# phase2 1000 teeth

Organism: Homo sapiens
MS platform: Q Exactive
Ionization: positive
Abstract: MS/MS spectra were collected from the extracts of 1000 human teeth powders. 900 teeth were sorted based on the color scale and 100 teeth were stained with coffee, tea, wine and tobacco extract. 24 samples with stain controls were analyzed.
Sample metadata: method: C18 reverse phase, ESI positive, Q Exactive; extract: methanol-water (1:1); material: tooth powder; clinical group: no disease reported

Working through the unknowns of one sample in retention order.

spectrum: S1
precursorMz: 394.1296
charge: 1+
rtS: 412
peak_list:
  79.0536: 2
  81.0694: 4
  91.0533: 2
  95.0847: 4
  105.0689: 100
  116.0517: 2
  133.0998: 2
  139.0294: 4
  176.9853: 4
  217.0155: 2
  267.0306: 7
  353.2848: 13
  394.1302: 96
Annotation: Low-mass fragments fit 105.0689 C8H9+. Candidate ion formulas, none certain: C21H26Cl2NO2+ (score 0.40, explains 82%).

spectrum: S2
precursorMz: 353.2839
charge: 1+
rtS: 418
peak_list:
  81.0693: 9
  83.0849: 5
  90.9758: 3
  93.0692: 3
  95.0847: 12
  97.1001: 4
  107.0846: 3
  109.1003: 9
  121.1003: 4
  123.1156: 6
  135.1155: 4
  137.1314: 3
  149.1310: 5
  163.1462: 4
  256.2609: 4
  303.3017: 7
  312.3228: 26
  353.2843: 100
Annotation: Low-mass fragments fit 163.1462 C12H19+, 149.1310 C11H17+, 137.1314 C10H17+, 135.1155 C10H15+, 123.1156 C9H15+, 121.1003 C9H13+, 109.1003 C8H13+, 107.0846 C8H11+, 97.1001 C7H13+, 95.0847 C7H11+, 93.0692 C7H9+, 83.0849 C6H11+, 81.0693 C6H9+.

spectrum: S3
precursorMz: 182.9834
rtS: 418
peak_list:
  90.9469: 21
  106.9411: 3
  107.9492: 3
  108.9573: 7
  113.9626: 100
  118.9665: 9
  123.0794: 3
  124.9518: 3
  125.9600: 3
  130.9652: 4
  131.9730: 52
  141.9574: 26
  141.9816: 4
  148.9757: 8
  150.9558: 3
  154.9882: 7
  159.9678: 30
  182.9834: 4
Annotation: Reads as inorganic or metal-containing ion. Estimated probability 0.80.
